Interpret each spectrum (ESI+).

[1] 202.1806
data = [(174.186, 100, "C10H24NO+ loss of CO"), (184.172, 29), (185.170, 11), (142.082, 11), (186.177, 11), (155.965, 10), (185.099, 9), (184.146, 9), (155.106, 8), (165.983, 6), (145.103, 6), (171.954, 5)]
Call: C11H24NO2+; most likely C11H23NO2 as [M+H]+. No structure assigned. This scan alone may not settle the call. Observed at 189 s.

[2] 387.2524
data = [(369.242, 100, "C24H33O3+ loss of H2O"), (323.235, 50, "C23H31O+ loss of CH2O2 + H2O"), (387.249, 49, "C24H35O4+ precursor"), (351.231, 27, "C24H31O2+ loss of 2 H2O"), (370.245, 23), (97.065, 15, "C6H9O+"), (123.080, 11, "C8H11O+"), (324.240, 10), (333.221, 8, "C24H29O+ loss of 3 H2O"), (109.064, 7, "C7H9O+"), (352.236, 6), (145.101, 6, "C11H13+"), (147.117, 6, "C11H15+"), (199.146, 5), (187.150, 5), (121.101, 5, "C9H13+"), (171.115, 5), (143.085, 4, "C11H11+"), (93.069, 4), (209.132, 4), (159.117, 4), (213.167, 4)]
Call: [M+H]+ of C24H34O4; a weak lead is 3,12-Dioxochol-4-en-24-oic Acid, CC(CCC(=O)O)C1CCC2C3CCC4=CC(=O)CCC4(C)C3CC(=O)C12C or something close to it. Likely class: Steroids and steroid derivatives. Observed at 203 s.
Structure candidates for C24H34O4 [M+H]+, most likely first: 3,12-Dioxochol-4-en-24-oic Acid, CC(CCC(=O)O)C1CCC2C3CCC4=CC(=O)CCC4(C)C3CC(=O)C12C, p=0.40 | CC12CCC(=O)C=C1CCC1C2CCC2(C)C1C1CCC1C2(O)CCC(=O)O, p=0.03 | not listed, p=0.57

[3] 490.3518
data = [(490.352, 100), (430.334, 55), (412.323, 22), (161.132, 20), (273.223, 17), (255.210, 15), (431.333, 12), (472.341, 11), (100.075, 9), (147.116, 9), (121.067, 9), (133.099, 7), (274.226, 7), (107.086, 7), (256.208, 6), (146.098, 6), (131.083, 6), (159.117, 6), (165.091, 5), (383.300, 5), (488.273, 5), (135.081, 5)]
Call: The ion is C29H48NO5+. This scan alone may not settle the call. Observed at 194 s.

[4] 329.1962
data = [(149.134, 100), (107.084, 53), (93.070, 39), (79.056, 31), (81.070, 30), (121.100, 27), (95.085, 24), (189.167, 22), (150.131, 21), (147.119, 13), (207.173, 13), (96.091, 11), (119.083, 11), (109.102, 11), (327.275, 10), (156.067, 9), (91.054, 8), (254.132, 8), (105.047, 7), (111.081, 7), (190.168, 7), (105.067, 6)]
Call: The ion is C17H29O6+. This scan alone may not settle the call. Observed at 209 s.

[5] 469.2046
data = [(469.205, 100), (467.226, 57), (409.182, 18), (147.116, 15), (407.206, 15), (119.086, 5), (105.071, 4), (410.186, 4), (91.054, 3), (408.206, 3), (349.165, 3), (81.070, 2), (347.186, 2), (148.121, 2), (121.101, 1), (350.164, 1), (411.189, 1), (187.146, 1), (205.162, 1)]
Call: Ion formula probably C21H34NaO10+. This ion alone may not settle the call. Observed at 195 s.

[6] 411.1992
data = [(411.199, 100, "C19H32NaO8+ precursor"), (409.221, 28), (351.180, 19, "C19H27O6+ loss of H5NaO2"), (149.132, 9, "C11H17+"), (171.137, 8), (349.199, 8, "C18H30NaO5+ loss of CH2O3"), (291.161, 7), (93.070, 7, "C7H9+"), (107.084, 7, "C8H11+"), (352.185, 5), (121.101, 5, "C9H13+"), (105.070, 4, "C8H9+"), (258.998, 4), (351.123, 4), (405.158, 4), (79.054, 4, "C6H7+"), (195.114, 3), (242.103, 3), (102.080, 3), (271.229, 3), (209.156, 3), (379.671, 2)]
Call: Ion formula probably C19H32NaO8+. Observed at 208 s.

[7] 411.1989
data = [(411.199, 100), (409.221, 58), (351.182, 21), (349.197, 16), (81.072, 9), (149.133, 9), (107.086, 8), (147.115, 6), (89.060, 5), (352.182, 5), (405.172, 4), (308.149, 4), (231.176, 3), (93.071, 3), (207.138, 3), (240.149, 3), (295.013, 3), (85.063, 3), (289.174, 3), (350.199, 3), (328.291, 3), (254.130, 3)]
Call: The ion is C19H32NaO8+. This scan alone may not settle the call. Observed at 209 s.

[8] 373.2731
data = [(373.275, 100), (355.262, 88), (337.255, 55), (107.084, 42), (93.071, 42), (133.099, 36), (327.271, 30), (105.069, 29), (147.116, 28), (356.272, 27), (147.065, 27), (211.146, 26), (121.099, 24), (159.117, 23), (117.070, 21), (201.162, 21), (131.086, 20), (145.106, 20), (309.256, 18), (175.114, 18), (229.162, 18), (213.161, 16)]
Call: The ion is C24H37O3+. Observed at 211 s.

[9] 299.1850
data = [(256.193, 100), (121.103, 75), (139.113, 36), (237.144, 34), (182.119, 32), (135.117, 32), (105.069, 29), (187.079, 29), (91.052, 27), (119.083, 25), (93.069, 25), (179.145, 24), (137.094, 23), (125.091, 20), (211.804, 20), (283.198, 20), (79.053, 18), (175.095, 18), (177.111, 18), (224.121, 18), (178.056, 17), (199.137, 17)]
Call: Ion formula probably C16H27O5+. Some main peaks are unassigned, so the spectrum may be mixed. Observed at 191 s.

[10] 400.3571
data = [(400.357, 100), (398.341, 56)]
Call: Ion formula probably C27H46NO+. Observed at 208 s.

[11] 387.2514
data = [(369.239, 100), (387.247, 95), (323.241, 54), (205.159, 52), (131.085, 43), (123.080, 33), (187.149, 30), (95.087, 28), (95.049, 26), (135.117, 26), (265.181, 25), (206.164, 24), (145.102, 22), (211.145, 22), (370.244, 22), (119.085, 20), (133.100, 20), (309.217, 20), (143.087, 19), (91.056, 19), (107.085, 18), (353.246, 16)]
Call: Fragments with one fitting formula: 135.117 C10H15+, 131.085 C10H11+, 123.080 C8H11O+, 119.085 C9H11+, 107.085 C8H11+, 95.049 C6H7O+. Formula: undetermined. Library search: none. Observed at 205 s.

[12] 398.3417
data = [(398.341, 100, "C27H44NO+ precursor"), (98.096, 1, "C6H12N+"), (159.117, 1, "C12H15+"), (161.133, 1), (149.131, 1, "C11H17+"), (357.147, 1), (363.300, 1)]
Call: C27H44NO+; most likely C27H43NO as [M+H]+. No structure assigned. Likely class: Steroids and steroid derivatives. Observed at 207 s.
Structure candidates for C27H43NO [M+H]+, most likely first: Solanidine, CC1CCC2C(C)C3C(CC4C5CC=C6CC(O)CCC6(C)C5CCC43C)N2C1, p=0.47 | CC12CCC3C(CCC4=CC(CCCN5CCCCC5)CCC43C)C1CCC2=O, p=0.05 | C=C1CC2C3CCCC3(C)CCC2C2(C)CCC(C=CC3CCNCC3)CC12O, p=0.05 | CC1=C2CC3C(CC=C4CC(O)CCC43C)C2CCC1C(C)C1CCC(C)CN1, p=0.03 | not listed, p=0.40

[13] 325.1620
data = [(325.162, 100, "C15H26NaO6+ precursor"), (123.117, 26, "C9H15+"), (265.141, 25, "C13H22NaO4+ loss of C2H4O2"), (323.182, 21), (81.071, 9), (263.159, 8), (243.158, 6, "C13H23O4+ loss of C2H3NaO2"), (124.121, 4), (266.145, 3), (83.009, 2), (147.112, 1), (205.128, 1), (83.088, 1), (264.159, 1), (163.149, 1, "C12H19+ loss of C3H7NaO6"), (95.087, 1), (145.100, 1, "C11H13+ loss of C4H13NaO6"), (79.055, 1), (121.100, 1), (136.116, 1), (167.042, 1), (189.127, 1)]
Call: Ion formula probably C15H26NaO6+. This scan alone may not settle the call. Observed at 206 s.

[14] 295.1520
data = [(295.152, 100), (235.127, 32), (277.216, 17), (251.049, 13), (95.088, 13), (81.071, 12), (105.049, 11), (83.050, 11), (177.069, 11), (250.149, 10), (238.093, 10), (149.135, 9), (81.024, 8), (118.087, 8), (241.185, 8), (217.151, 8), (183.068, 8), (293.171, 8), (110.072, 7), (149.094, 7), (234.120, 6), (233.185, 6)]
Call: The ion is C14H24NaO5+. This scan alone may not settle the call. Observed at 195 s.

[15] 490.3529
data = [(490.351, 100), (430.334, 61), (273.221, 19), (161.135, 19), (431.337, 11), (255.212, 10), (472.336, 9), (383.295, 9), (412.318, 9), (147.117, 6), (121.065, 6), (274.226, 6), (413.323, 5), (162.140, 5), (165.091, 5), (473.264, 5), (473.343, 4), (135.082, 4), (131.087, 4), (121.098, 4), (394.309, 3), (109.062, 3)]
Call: The ion is C29H48NO5+. This scan alone may not settle the call. Observed at 195 s.

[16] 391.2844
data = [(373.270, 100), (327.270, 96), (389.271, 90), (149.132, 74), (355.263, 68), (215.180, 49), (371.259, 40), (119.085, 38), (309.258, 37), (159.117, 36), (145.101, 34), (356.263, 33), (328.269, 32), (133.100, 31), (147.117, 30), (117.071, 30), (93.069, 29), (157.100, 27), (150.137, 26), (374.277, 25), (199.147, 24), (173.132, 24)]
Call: The ion is C24H39O4+. This scan alone may not settle the call. Observed at 209 s.

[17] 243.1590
data = [(123.116, 100, "C9H15+ loss of C4H8O4"), (81.070, 59, "C6H9+ loss of C7H14O4"), (182.159, 20), (95.086, 17, "C7H11+ loss of C6H12O4"), (165.115, 9), (82.075, 9), (226.018, 8), (124.123, 8), (141.117, 8), (180.147, 7), (125.101, 7), (151.138, 7), (185.130, 7), (183.147, 5)]
Call: C13H23O4+; most likely C13H22O4 as [M+H]+. No structure assigned. This scan alone may not settle the call. Observed at 209 s.

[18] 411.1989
data = [(411.200, 100, "C19H32NaO8+ precursor"), (409.222, 37), (351.176, 35, "C17H28NaO6+ loss of C2H4O2"), (149.132, 25, "C11H17+"), (349.197, 9, "C18H30NaO5+ loss of CH2O3"), (107.085, 8, "C8H11+"), (93.070, 7, "C7H9+"), (291.160, 7, "C17H23O4+ loss of C2H9NaO4"), (352.183, 6), (79.054, 4, "C6H7+"), (405.164, 4), (173.132, 4, "C13H17+"), (356.268, 3), (108.090, 3), (161.132, 3, "C12H17+"), (150.134, 3), (121.104, 3), (209.124, 3), (185.135, 3), (105.076, 3), (98.983, 2), (307.144, 2)]
Call: C19H32NaO8+; most likely C19H32O8 as [M+Na]+. No structure assigned. Likely class: Carboxylic acids and derivatives. Observed at 211 s.

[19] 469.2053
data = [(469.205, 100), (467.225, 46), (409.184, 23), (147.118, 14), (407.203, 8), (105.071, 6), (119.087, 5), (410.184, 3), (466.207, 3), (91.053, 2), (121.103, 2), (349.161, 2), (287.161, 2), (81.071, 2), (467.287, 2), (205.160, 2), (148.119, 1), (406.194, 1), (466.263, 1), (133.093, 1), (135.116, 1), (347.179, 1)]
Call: Ion formula probably C21H34NaO10+. This ion alone may not settle the call. Observed at 194 s.

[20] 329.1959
data = [(149.132, 100, "C11H17+ loss of C6H12O6"), (107.086, 35, "C8H11+"), (93.070, 22, "C7H9+"), (121.100, 16, "C9H13+"), (79.055, 13, "C6H7+"), (150.136, 11), (133.101, 8, "C10H13+ loss of C7H16O6"), (81.072, 7), (105.071, 6), (95.086, 6, "C7H11+"), (189.165, 6), (327.266, 6), (108.087, 5), (91.054, 4, "C7H7+"), (111.081, 4), (167.145, 4), (98.984, 3), (190.166, 3), (119.086, 3), (209.155, 3), (161.134, 3), (109.101, 3)]
Call: C17H29O6+; most likely C17H28O6 as [M+H]+. No structure assigned. Likely class: Carboxylic acids and derivatives. Observed at 211 s.

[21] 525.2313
data = [(525.231, 100, "C24H38NaO11+ precursor"), (145.101, 14, "C11H13+"), (465.207, 11, "C22H34NaO9+ loss of C2H4O2"), (241.178, 11, "C12H26NaO3+"), (523.271, 6), (405.186, 5, "C20H30NaO7+ loss of C4H8O4"), (119.087, 5), (129.071, 5), (482.249, 4), (121.067, 4), (265.175, 4), (187.144, 4), (165.092, 4, "C10H13O2+"), (131.086, 4, "C10H11+"), (135.078, 4, "C7H12NaO+"), (203.143, 4, "C14H19O+"), (159.108, 4), (105.071, 3, "C8H9+"), (162.135, 3), (142.077, 3, "C11H10+•"), (225.180, 3), (117.068, 3)]
Call: Ion formula probably C24H38NaO11+. Observed at 192 s.

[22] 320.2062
data = [(123.116, 100, "C9H15+ loss of C6H15NO6"), (81.071, 77, "C6H9+"), (181.160, 37), (261.147, 37), (243.158, 36, "C13H23O4+ loss of C2H7NO2"), (179.143, 32, "C12H19O+ loss of C3H11NO5"), (241.177, 19), (183.140, 17), (125.099, 16), (137.131, 16), (263.157, 14), (105.033, 14, "C7H5O+"), (163.146, 11), (87.907, 11), (84.033, 10), (99.123, 10), (184.152, 10), (83.046, 9), (105.066, 9), (124.111, 9, "C8H14N+ loss of C7H16O6"), (139.115, 9), (242.187, 9)]
Call: Ion formula probably C15H30NO6+. This scan alone may not settle the call. Observed at 206 s.

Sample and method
Species: Homo sapiens
Acquired on: maXis
Run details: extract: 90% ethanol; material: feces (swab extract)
Title: AMG 500 09202016
